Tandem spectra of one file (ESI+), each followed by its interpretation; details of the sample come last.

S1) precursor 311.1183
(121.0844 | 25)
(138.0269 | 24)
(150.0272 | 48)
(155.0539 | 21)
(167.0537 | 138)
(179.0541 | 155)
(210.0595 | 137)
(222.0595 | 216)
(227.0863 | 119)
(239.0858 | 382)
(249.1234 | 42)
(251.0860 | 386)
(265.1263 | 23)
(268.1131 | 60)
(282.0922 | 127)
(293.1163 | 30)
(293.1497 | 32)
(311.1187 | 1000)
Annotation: Best ion formula, uncertain: C8H16N8NaO4+. tR 0.5 min.
Ranked candidates for C8H16N8O4 [M+Na]+: O=C1NCNC(=O)NCNC(=O)NCNC(=O)NCN1 (in silico): 17%; none of these: 83%
Peaks: m/z 138.0269 C3H5N3NaO2+; m/z 150.0272 C4H5N3NaO2+; m/z 167.0537 C4H8N4NaO2+; m/z 179.0541 C5H8N4NaO2+; m/z 210.0595 C5H9N5NaO3+; m/z 222.0595 C6H9N5NaO3+ (loss of C2H7N3O); m/z 239.0858 C6H12N6NaO3+ (loss of C2H4N2O); m/z 251.0860 C7H12N6NaO3+ (loss of CH4N2O); m/z 268.1131 C7H15N7NaO3+ (loss of HNCO); m/z 282.0922 C7H13N7NaO4+ (loss of CH3N); m/z 311.1187 C8H16N8NaO4+ (precursor)

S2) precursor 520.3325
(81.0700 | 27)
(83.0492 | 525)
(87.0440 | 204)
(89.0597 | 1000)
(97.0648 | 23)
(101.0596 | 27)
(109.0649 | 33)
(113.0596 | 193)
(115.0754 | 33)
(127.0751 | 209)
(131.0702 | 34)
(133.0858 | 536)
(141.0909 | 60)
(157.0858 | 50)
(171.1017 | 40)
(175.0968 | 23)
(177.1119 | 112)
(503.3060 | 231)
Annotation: [M+NH4]+ of C22H46O12, probably undecaethylene glycol, OCCOCCOCCOCCOCCOCCOCCOCCOCCOCCOCCO. tR 2.8 min.
Ranked candidates for C22H46O12 [M+NH4]+: undecaethylene glycol, OCCOCCOCCOCCOCCOCCOCCOCCOCCOCCOCCO: 90%; none of these: 10%
Peaks: m/z 83.0492 C5H7O+; m/z 87.0440 C4H7O2+; m/z 89.0597 C4H9O2+; m/z 113.0596 C6H9O2+; m/z 127.0751 C7H11O2+; m/z 133.0858 C6H13O3+; m/z 141.0909 C8H13O2+; m/z 157.0858 C8H13O3+; m/z 177.1119 C8H17O4+; m/z 503.3060 C22H47O12+ (loss of NH3)

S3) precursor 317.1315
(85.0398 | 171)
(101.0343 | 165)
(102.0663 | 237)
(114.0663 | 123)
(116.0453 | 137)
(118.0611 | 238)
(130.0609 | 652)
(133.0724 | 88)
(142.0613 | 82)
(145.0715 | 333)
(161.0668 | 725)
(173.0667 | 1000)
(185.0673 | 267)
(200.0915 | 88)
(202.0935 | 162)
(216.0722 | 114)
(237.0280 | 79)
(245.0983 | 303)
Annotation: Fragments with one fitting formula: 101.0343 C3H5N2O2+, 85.0398 C3H5N2O+. tR 0.6 min.

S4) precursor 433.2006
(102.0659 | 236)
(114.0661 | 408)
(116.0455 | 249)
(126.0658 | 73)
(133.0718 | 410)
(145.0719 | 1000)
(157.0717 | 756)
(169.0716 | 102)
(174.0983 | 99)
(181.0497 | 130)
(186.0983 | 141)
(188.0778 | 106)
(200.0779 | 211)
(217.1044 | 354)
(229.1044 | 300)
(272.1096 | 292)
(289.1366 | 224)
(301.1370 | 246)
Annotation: Fragments with one fitting formula: 126.0658 C5H8N3O+, 114.0661 C4H8N3O+, 102.0659 C3H8N3O+. tR 0.6 min.

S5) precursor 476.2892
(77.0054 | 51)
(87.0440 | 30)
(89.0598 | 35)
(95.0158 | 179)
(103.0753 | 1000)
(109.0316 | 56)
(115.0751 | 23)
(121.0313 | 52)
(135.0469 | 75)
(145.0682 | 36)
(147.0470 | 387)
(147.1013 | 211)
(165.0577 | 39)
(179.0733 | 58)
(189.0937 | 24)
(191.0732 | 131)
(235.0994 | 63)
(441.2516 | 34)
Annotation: Best ion formula, uncertain: C20H46NO9S+. tR 3.1 min.
Peaks: m/z 77.0054 C2H5OS+; m/z 95.0158 C2H7O2S+; m/z 103.0753 C5H11O2+; m/z 109.0316 C3H9O2S+; m/z 121.0313 C4H9O2S+; m/z 135.0469 C5H11O2S+; m/z 147.0470 C6H11O2S+; m/z 147.1013 C7H15O3+; m/z 179.0733 C7H15O3S+; m/z 191.0732 C8H15O3S+; m/z 235.0994 C10H19O4S+

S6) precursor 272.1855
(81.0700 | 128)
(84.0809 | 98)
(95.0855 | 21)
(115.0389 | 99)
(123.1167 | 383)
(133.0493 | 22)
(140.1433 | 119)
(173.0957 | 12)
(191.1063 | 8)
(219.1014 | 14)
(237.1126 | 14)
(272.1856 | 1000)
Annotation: [M+H]+ of C14H25NO4; a weak lead is COC(=O)CCC(=O)OC1CC(C)(C)NC(C)(C)C1 or something close to it. tR 2.2 min.
Ranked candidates for C14H25NO4 [M+H]+: COC(=O)CCC(=O)OC1CC(C)(C)NC(C)(C)C1: 36%; CC1(C)CC(OC(=O)CCCC(=O)O)CC(C)(C)N1: 36%; none of these: 28%
Peaks: m/z 81.0700 C6H9+; m/z 84.0809 C5H10N+; m/z 95.0855 C7H11+; m/z 115.0389 C5H7O3+; m/z 123.1167 C9H15+; m/z 133.0493 C5H9O4+; m/z 140.1433 C9H18N+; m/z 272.1856 C14H26NO4+ (precursor)

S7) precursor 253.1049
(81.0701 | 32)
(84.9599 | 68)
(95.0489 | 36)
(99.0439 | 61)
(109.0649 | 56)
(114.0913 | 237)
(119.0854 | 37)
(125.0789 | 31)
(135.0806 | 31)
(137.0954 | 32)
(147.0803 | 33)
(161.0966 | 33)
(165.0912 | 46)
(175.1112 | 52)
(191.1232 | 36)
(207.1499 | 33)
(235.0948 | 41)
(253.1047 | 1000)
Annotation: Neutral losses: H2O to 235.0948. Fragments with one fitting formula: 114.0913 C6H12NO+, 109.0649 C7H9O+, 99.0439 C5H7O2+, 81.0701 C6H9+. Candidate ion formulas, none certain: C7H18N4O4P+ (67% of fragment height). tR 1.7 min.

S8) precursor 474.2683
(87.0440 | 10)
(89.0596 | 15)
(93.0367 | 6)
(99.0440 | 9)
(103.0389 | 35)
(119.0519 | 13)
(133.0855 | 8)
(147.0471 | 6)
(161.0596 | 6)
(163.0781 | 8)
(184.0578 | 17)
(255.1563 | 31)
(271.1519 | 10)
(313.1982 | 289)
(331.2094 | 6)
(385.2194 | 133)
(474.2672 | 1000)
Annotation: Fragments with one fitting formula: 103.0389 C4H7O3+, 89.0596 C4H9O2+. Candidate ion formulas, none certain: C27H40NO4S+ (86% of fragment height). tR 3.5 min.

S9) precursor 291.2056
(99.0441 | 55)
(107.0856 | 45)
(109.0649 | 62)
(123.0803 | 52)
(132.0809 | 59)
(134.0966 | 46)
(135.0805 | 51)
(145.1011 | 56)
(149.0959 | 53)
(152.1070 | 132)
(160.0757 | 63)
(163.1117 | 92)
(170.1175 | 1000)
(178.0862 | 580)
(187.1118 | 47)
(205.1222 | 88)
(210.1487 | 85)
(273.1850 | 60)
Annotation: Candidate ion formulas, none certain: C17H27N2O2+ (96% of fragment height). Assuming C17H27N2O2+: fragment formulas: 210.1487 C12H20NO2+, 205.1222 C13H17O2+, 187.1118 C13H15O+, 178.0862 C10H12NO2+, 170.1175 C9H16NO2+, 163.1117 C11H15O+, 160.0757 C10H10NO+, 152.1070 C9H14NO+, 149.0959 C10H13O+, 145.1011 C11H13+, 135.0805 C9H11O+, 134.0966 C9H12N+, 132.0809 C9H10N+, 123.0803 C8H11O+, 109.0649 C7H9O+, 107.0856 C8H11+, 99.0441 C5H7O2+. tR 3.2 min.

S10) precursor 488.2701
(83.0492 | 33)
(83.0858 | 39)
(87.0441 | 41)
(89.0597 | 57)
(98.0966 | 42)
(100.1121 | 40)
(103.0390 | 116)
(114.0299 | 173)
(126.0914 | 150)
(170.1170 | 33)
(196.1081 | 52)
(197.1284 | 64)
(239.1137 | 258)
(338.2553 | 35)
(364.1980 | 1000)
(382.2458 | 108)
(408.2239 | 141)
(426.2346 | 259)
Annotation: Best ion formula, uncertain: C20H42NO12+. The call may need more than this one scan. tR 3.2 min.

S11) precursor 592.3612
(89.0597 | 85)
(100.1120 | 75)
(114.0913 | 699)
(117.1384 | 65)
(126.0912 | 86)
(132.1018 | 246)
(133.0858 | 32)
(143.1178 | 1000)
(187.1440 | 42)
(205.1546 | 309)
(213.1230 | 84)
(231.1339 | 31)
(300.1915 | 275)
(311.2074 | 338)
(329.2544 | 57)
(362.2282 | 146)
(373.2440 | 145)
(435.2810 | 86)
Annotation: Fragments with one fitting formula: 143.1178 C7H15N2O+, 132.1018 C6H14NO2+, 126.0912 C7H12NO+, 117.1384 C6H17N2+, 114.0913 C6H12NO+, 100.1120 C6H14N+, 89.0597 C4H9O2+. tR 3.7 min.

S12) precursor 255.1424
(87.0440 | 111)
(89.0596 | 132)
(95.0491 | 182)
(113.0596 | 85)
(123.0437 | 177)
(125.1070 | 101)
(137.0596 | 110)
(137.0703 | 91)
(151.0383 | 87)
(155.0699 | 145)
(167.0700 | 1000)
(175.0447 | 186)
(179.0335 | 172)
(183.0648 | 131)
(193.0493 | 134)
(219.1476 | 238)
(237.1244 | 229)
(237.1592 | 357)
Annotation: Fragments with one fitting formula: 125.1070 C7H13N2+, 113.0596 C6H9O2+, 95.0491 C6H7O+, 89.0596 C4H9O2+, 87.0440 C4H7O2+. tR 0.5 min.

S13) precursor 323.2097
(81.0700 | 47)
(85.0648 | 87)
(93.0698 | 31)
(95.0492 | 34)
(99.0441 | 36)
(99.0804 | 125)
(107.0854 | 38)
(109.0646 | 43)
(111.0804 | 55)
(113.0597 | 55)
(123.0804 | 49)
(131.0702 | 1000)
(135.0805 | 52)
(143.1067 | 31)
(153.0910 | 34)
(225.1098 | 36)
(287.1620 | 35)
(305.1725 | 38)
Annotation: Fragments with one fitting formula: 135.0805 C9H11O+, 131.0702 C6H11O3+, 113.0597 C6H9O2+, 111.0804 C7H11O+, 99.0804 C6H11O+, 85.0648 C5H9O+. tR 3.2 min.

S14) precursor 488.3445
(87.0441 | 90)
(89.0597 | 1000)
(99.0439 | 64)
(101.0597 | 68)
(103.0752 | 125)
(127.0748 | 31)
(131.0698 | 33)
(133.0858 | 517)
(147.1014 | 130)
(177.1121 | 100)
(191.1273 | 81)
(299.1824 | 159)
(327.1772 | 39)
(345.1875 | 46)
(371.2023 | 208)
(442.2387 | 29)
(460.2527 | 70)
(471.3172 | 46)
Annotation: Likely formula C22H46O10 ([M+NH4]+, ion C22H50NO10+). tR 3.4 min.
Ranked candidates for C22H46O10 [M+NH4]+: CCCCC(O)COCCOCCOCCOCCOCCOCCOCCOCCO: 17%; CC(C)CC(O)COCCOCCOCCOCCOCCOCCOCCOCCO: 4%; CCC(C)C(O)COCCOCCOCCOCCOCCOCCOCCOCCO: 4%; CCCCOCCOCCOCCOCCOCCOCCOCCOCCOCCO: 4%; none of these: 71%
Peaks: m/z 87.0441 C4H7O2+; m/z 89.0597 C4H9O2+; m/z 99.0439 C5H7O2+; m/z 101.0597 C5H9O2+; m/z 103.0752 C5H11O2+; m/z 133.0858 C6H13O3+; m/z 147.1014 C7H15O3+; m/z 177.1121 C8H17O4+; m/z 191.1273 C9H19O4+; m/z 471.3172 C22H47O10+ (loss of NH3)

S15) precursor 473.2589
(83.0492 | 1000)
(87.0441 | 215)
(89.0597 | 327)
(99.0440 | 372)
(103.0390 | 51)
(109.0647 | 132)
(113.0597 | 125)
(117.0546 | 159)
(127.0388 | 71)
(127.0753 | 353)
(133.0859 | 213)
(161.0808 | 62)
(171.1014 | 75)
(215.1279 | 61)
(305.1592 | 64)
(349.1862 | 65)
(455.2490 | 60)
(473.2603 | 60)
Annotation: Likely formula C20H40O12 ([M+H]+, ion C20H41O12+). tR 2.7 min.
Peaks: m/z 83.0492 C5H7O+; m/z 87.0441 C4H7O2+; m/z 89.0597 C4H9O2+; m/z 99.0440 C5H7O2+; m/z 103.0390 C4H7O3+; m/z 109.0647 C7H9O+; m/z 113.0597 C6H9O2+; m/z 117.0546 C5H9O3+; m/z 127.0388 C6H7O3+; m/z 127.0753 C7H11O2+; m/z 133.0859 C6H13O3+; m/z 161.0808 C7H13O4+; m/z 171.1014 C9H15O3+; m/z 215.1279 C11H19O4+; m/z 455.2490 C20H39O11+ (loss of H2O); m/z 473.2603 C20H41O12+ (precursor)

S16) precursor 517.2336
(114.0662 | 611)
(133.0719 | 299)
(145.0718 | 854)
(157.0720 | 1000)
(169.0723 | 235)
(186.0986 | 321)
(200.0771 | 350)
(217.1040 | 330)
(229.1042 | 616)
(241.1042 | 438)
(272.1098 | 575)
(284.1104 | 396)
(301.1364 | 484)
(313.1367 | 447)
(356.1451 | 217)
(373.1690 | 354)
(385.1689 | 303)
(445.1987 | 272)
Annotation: Fragments with one fitting formula: 114.0662 C4H8N3O+. tR 1.6 min.

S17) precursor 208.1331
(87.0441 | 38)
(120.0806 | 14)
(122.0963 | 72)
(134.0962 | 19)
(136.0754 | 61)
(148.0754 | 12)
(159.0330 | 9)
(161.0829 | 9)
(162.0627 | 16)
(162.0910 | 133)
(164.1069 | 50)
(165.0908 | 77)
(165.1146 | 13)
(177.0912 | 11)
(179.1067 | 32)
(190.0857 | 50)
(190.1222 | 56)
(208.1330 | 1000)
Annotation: Composition C12H18NO2+; not identified further. This scan alone may not settle the call. tR 0.8 min.
Peaks: m/z 87.0441 C4H7O2+; m/z 120.0806 C8H10N+ (loss of C4H8O2); m/z 122.0963 C8H12N+ (loss of C4H6O2); m/z 134.0962 C9H12N+ (loss of C3H6O2); m/z 136.0754 C8H10NO+ (loss of C4H8O); m/z 148.0754 C9H10NO+ (loss of C3H8O); m/z 162.0910 C10H12NO+ (loss of C2H6O); m/z 164.1069 C10H14NO+ (loss of C2H4O); m/z 165.0908 C10H13O2+ (loss of C2H5N); m/z 177.0912 C11H13O2+ (loss of CH5N); m/z 179.1067 C11H15O2+ (loss of CH3N); m/z 190.1222 C12H16NO+ (loss of H2O); m/z 208.1330 C12H18NO2+ (precursor)

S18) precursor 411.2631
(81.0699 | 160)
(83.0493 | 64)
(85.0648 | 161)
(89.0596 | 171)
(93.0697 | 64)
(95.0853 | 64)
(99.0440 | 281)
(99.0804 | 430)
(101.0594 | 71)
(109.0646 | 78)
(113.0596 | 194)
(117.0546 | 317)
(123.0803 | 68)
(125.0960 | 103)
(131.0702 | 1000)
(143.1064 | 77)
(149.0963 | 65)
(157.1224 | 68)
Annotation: Fragments with one fitting formula: 157.1224 C9H17O2+, 149.0963 C10H13O+, 143.1064 C8H15O2+, 131.0702 C6H11O3+, 125.0960 C8H13O+, 123.0803 C8H11O+, 117.0546 C5H9O3+, 113.0596 C6H9O2+, 109.0646 C7H9O+, 99.0804 C6H11O+, 99.0440 C5H7O2+, 95.0853 C7H11+, 93.0697 C7H9+, 89.0596 C4H9O2+, 85.0648 C5H9O+, 83.0493 C5H7O+, 81.0699 C6H9+. Candidate ion formulas, none certain: C25H35N2O3+ (100% of fragment height). tR 3.5 min.

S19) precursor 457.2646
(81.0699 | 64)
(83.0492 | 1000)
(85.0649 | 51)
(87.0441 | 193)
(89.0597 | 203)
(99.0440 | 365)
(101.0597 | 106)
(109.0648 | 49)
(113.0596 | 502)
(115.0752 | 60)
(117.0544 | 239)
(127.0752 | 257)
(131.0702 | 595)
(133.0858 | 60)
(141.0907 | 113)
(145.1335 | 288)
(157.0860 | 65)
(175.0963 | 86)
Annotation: Likely formula C20H40O11 ([M+H]+, ion C20H41O11+). tR 2.9 min.
Peaks: m/z 81.0699 C6H9+; m/z 83.0492 C5H7O+; m/z 85.0649 C5H9O+; m/z 87.0441 C4H7O2+; m/z 89.0597 C4H9O2+; m/z 99.0440 C5H7O2+; m/z 101.0597 C5H9O2+; m/z 109.0648 C7H9O+; m/z 113.0596 C6H9O2+; m/z 115.0752 C6H11O2+; m/z 117.0544 C5H9O3+; m/z 127.0752 C7H11O2+; m/z 131.0702 C6H11O3+; m/z 133.0858 C6H13O3+; m/z 141.0907 C8H13O2+; m/z 157.0860 C8H13O3+; m/z 175.0963 C8H15O4+

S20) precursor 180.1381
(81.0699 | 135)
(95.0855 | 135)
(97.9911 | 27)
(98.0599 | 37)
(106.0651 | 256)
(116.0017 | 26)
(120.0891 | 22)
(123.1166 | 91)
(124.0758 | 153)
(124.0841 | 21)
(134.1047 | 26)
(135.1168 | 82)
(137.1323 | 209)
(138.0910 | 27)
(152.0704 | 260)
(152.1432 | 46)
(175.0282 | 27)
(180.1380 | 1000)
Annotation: Composition C11H18NO+; not identified further. tR 3.6 min.
Peaks: m/z 81.0699 C6H9+ (loss of C5H9NO); m/z 95.0855 C7H11+ (loss of C4H7NO); m/z 98.0599 C5H8NO+ (loss of C6H10); m/z 106.0651 C7H8N+ (loss of C4H10O); m/z 123.1166 C9H15+ (loss of C2H3NO); m/z 124.0758 C7H10NO+ (loss of C4H8); m/z 135.1168 C10H15+ (loss of CH3NO); m/z 137.1323 C10H17+ (loss of HNCO); m/z 138.0910 C8H12NO+ (loss of C3H6); m/z 152.1432 C10H18N+ (loss of CO); m/z 180.1380 C11H18NO+ (precursor)

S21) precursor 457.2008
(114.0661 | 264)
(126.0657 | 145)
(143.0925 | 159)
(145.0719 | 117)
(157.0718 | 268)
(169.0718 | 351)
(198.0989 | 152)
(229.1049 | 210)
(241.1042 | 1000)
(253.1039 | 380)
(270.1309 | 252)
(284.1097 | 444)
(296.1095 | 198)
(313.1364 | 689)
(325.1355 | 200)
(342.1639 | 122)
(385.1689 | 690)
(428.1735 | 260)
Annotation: Fragments with one fitting formula: 143.0925 C5H11N4O+, 126.0657 C5H8N3O+, 114.0661 C4H8N3O+. Candidate ion formulas, none certain: C22H29N6O3S+ (100% of fragment height). tR 1.0 min.

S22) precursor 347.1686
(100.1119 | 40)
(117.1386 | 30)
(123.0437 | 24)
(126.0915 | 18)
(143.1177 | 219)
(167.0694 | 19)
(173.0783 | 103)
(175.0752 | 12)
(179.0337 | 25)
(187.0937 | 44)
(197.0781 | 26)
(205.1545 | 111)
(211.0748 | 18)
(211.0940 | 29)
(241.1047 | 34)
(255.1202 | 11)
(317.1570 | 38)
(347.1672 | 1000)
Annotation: Neutral losses: CH2O to 317.1570. Fragments with one fitting formula: 143.1177 C7H15N2O+, 126.0915 C7H12NO+, 117.1386 C6H17N2+, 100.1119 C6H14N+. tR 2.3 min.

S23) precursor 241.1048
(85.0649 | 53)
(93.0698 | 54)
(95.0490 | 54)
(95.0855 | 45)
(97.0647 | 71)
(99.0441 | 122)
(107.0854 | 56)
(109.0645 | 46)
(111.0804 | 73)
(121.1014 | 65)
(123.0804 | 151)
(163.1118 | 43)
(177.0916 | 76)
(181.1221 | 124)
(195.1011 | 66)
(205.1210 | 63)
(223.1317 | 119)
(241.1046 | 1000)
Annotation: Fragments with one fitting formula: 111.0804 C7H11O+, 99.0441 C5H7O2+, 97.0647 C6H9O+, 95.0855 C7H11+, 85.0649 C5H9O+. tR 2.6 min.

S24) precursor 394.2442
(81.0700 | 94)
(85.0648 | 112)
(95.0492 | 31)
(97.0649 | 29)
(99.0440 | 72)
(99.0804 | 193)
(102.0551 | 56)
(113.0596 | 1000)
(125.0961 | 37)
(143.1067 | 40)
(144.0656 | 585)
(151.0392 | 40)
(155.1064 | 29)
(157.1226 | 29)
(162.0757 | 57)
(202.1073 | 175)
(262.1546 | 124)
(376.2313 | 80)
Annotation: Candidate ion formulas, none certain: C18H36NO8+ (94% of fragment height). Assuming C18H36NO8+: fragments: 376.2313 C18H34NO7+, 202.1073 C9H16NO4+, 162.0757 C6H12NO4+, 151.0392 C8H7O3+, 144.0656 C6H10NO3+, 143.1067 C8H15O2+, 113.0596 C6H9O2+, 102.0551 C4H8NO2+, 99.0804 C6H11O+, 99.0440 C5H7O2+, 85.0648 C5H9O+, 81.0700 C6H9+. tR 3.2 min.

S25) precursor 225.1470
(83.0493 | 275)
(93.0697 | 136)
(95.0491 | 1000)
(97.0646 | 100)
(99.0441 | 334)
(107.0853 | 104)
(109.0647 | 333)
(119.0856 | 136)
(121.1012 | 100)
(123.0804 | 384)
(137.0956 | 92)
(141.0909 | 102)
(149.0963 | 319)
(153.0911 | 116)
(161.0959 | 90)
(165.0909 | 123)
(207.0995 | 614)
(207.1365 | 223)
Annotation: Likely formula C13H20O3 ([M+H]+, ion C13H21O3+). tR 1.4 min.
Peaks: m/z 83.0493 C5H7O+; m/z 93.0697 C7H9+; m/z 95.0491 C6H7O+; m/z 97.0646 C6H9O+; m/z 99.0441 C5H7O2+; m/z 107.0853 C8H11+; m/z 109.0647 C7H9O+; m/z 119.0856 C9H11+; m/z 121.1012 C9H13+; m/z 123.0804 C8H11O+; m/z 137.0956 C9H13O+ (loss of C4H8O2); m/z 141.0909 C8H13O2+ (loss of C5H8O); m/z 149.0963 C10H13O+ (loss of C3H8O2); m/z 153.0911 C9H13O2+ (loss of C4H8O); m/z 161.0959 C11H13O+ (loss of C2H8O2); m/z 165.0909 C10H13O2+ (loss of C3H8O)

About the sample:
Organism listed for the study: Homo sapiens
Mass spectrometer: Q Exactive
Run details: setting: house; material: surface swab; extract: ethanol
Title: Homechem LCMS data
